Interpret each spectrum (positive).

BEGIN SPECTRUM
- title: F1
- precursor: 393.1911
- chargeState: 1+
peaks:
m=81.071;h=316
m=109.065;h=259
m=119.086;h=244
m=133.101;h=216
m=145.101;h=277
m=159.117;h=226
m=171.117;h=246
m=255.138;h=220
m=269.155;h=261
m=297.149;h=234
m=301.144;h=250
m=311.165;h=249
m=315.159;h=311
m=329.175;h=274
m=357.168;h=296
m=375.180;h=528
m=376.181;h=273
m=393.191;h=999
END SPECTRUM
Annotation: Ion C21H29O7+, likely [M+H]+ of C21H28O7; structure open. Confidence 0.87. Observed at 428 s.
Assigned peaks: 393.191 C21H29O7+ (precursor) | 329.175 C20H25O4+ loss of CH2O2 + H2O | 315.159 C19H23O4+ loss of C2H6O3 | 311.165 C20H23O3+ loss of CH6O4 | 301.144 C18H21O4+ loss of C3H8O3 | 297.149 C19H21O3+ loss of C2H8O4 | 269.155 C18H21O2+ | 255.138 C17H19O2+ | 171.117 C13H15+ | 159.117 C12H15+ | 145.101 C11H13+ | 119.086 C9H11+ | 109.065 C7H9O+ | 81.071 C6H9+

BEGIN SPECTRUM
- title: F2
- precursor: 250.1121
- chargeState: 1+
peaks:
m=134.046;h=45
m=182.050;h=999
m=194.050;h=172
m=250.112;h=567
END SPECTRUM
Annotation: [M+H]+ of C11H15N5S; best candidate, uncertain: N-(3-methylbut-2-enyl)-2-methylsulfanyl-7H-purin-6-amine, CSc1nc(NCC=C(C)C)c2[nH]cnc2n1. Confidence 0.61. Observed at 430 s.
Chance of each structure for C11H15N5S [M+H]+: N-(3-methylbut-2-enyl)-2-methylsulfanyl-7H-purin-6-amine, CSc1nc(NCC=C(C)C)c2[nH]cnc2n1 (0.61) | other (0.39)
Assigned peaks: 250.112 C11H16N5S+ (precursor) | 194.050 C7H8N5S+ loss of C4H8 | 182.050 C6H8N5S+ loss of C5H8 | 134.046 C5H4N5+

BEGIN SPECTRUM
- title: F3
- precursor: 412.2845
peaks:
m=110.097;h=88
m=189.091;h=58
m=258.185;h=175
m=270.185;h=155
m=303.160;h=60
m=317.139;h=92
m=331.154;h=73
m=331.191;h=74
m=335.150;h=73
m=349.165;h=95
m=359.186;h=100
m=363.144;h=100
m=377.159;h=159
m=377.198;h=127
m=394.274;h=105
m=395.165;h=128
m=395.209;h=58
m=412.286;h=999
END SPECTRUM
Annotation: Composition C26H38NO3+; not identified further. This scan alone may not settle the call. Observed at 432 s.

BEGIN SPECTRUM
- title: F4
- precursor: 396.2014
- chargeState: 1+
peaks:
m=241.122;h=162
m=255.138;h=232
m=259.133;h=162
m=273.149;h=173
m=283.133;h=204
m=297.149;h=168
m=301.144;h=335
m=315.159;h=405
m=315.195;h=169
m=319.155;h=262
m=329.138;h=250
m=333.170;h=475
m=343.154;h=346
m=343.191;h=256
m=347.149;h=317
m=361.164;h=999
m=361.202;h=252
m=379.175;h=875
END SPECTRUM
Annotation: Ion C20H30NO7+, likely [M+NH4]+ of C20H26O7; structure open. Confidence 0.99. Observed at 433 s.
Assigned peaks: 347.149 C19H23O6+ loss of CH7NO | 319.155 C18H23O5+ loss of C2H7NO2 | 315.159 C19H23O4+ loss of CH7NO3 | 301.144 C18H21O4+ loss of C2H9NO3 | 297.149 C19H21O3+ loss of CH9NO4 | 283.133 C18H19O3+ | 273.149 C17H21O3+ | 259.133 C16H19O3+ | 255.138 C17H19O2+

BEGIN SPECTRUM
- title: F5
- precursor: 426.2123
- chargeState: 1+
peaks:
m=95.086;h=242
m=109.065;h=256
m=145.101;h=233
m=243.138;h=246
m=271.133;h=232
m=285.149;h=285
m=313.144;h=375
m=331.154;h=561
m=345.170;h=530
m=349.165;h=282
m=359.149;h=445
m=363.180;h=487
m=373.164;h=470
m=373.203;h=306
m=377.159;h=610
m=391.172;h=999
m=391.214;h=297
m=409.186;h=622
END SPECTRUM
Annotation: Ion C21H32NO8+, likely [M+NH4]+ of C21H28O8; structure open. Confidence 0.97. Observed at 434 s.
Assigned peaks: 409.186 C21H29O8+ loss of NH3 | 349.165 C19H25O6+ loss of C2H7NO2 | 345.170 C20H25O5+ loss of CH7NO3 | 331.154 C19H23O5+ loss of C2H9NO3 | 313.144 C19H21O4+ | 285.149 C18H21O3+ | 145.101 C11H13+ | 109.065 C7H9O+ | 95.086 C7H11+

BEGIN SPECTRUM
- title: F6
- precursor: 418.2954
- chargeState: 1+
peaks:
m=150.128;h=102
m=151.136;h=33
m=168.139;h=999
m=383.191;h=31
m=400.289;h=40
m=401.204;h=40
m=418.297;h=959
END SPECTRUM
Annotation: Ion C25H40NO4+, likely [M+H]+ of C25H39NO4; structure open. Confidence 0.70. Observed at 435 s.
Assigned peaks: 418.297 C25H40NO4+ (precursor) | 168.139 C10H18NO+ | 150.128 C10H16N+

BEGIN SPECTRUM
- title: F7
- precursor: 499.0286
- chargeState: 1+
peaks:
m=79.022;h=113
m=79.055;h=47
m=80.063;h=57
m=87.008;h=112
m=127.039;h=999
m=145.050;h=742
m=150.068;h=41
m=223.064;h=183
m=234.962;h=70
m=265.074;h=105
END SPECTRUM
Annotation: Low-mass fragments fit 127.039 C6H7O3+, 87.008 C3H3O3+. No formula scored well. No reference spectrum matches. Observed at 437 s.

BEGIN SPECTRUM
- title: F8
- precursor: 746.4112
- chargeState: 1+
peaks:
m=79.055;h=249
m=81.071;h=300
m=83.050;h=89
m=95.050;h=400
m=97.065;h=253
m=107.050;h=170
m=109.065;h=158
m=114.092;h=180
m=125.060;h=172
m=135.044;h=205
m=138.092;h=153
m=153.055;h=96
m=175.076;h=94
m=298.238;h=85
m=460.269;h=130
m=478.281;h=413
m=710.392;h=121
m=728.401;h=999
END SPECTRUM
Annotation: Ion C40H60NO12+, likely [M+H]+ of C40H59NO12; structure open. Confidence 0.77. Observed at 438 s.
Assigned peaks: 728.401 C40H58NO11+ loss of H2O | 710.392 C40H56NO10+ loss of 2 H2O | 478.281 C26H40NO7+ | 460.269 C23H40O9+• | 298.238 C17H32NO3+ | 175.076 C11H11O2+ | 153.055 C8H9O3+ | 138.092 C8H12NO+ | 135.044 C8H7O2+ | 125.060 C7H9O2+ | 114.092 C6H12NO+ | 109.065 C7H9O+ | 107.050 C7H7O+ | 97.065 C6H9O+ | 95.050 C6H7O+ | 83.050 C5H7O+ | 81.071 C6H9+ | 79.055 C6H7+

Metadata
Source given for the study: environmental samples
Mass spectrometer: Q Exactive
This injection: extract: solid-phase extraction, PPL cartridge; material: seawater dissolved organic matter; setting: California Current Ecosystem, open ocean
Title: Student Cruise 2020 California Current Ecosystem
Tags: DOM, Ocean, CCE
